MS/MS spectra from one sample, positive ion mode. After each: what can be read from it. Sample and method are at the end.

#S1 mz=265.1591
1) 72.082: 100 <C4H10N+>
2) 166.089: 12 <C6H16NO2S+>
3) 120.083: 12
4) 55.055: 10 <C4H7+>
5) 265.159: 6 <C11H25N2O3S+ precursor>
Annotation: Ion formula probably C11H25N2O3S+. Confidence 0.57. Retention 3.7 min.

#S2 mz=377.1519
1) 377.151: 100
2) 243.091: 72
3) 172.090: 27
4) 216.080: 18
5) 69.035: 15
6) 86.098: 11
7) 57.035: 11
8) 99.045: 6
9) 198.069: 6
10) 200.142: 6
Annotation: Low-mass fragments fit 69.035 C4H5O+, 57.035 C3H5O+. Retention 3.8 min.

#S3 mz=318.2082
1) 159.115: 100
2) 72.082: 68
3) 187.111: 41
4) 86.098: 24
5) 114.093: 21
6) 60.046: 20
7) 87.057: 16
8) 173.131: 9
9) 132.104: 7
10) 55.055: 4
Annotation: Low-mass fragments fit 72.082 C4H10N+, 60.046 C2H6NO+. Retention 3.7 min.

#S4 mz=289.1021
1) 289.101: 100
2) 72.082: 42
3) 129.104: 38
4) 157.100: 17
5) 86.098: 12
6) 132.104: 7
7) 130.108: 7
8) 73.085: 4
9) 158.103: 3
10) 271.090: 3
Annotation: Low-mass fragments fit 86.098 C5H12N+, 72.082 C4H10N+. Retention 3.8 min.

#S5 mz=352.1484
1) 120.013: 100
2) 74.007: 26
3) 352.148: 16 <C17H20F2N3O3+ precursor>
4) 334.136: 15 <C17H18F2N3O2+>
5) 298.115: 11 <C17H14F2N3+>
6) 252.108: 9
7) 72.082: 7 <C4H10N+>
8) 149.098: 7 <C7H14FO2+>
9) 136.078: 6 <C5H11FNO2+>
10) 88.041: 6
Annotation: Ion formula probably C17H20F2N3O3+. This scan alone may not settle the call. Confidence 0.72. Retention 3.8 min.

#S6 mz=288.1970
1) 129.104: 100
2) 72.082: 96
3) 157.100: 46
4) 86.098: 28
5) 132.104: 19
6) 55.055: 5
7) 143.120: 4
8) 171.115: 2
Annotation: Low-mass fragments fit 86.098 C5H12N+, 72.082 C4H10N+. Retention 3.8 min.

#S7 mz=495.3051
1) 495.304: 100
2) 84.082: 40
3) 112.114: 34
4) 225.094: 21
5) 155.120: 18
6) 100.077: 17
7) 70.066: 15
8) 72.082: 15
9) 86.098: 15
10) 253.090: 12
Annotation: Low-mass fragments fit 72.082 C4H10N+, 70.066 C4H8N+. Retention 3.8 min.

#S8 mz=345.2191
1) 72.082: 100 <C4H10N+>
2) 186.126: 91
3) 214.122: 44 <C14H16NO+>
4) 86.098: 36 <C5H12N+>
5) 141.105: 28
6) 127.088: 22
7) 169.100: 20
8) 87.057: 14 <C3H7N2O+>
9) 55.055: 11 <C4H7+>
10) 132.104: 9
Annotation: Likely formula C20H28N2O3 ([M+H]+, ion C20H29N2O3+). This scan alone may not settle the call. Confidence 0.76. Retention 3.7 min.

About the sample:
Sample origin: Mus musculus
Mass spectrometer: Q Exactive
Dataset: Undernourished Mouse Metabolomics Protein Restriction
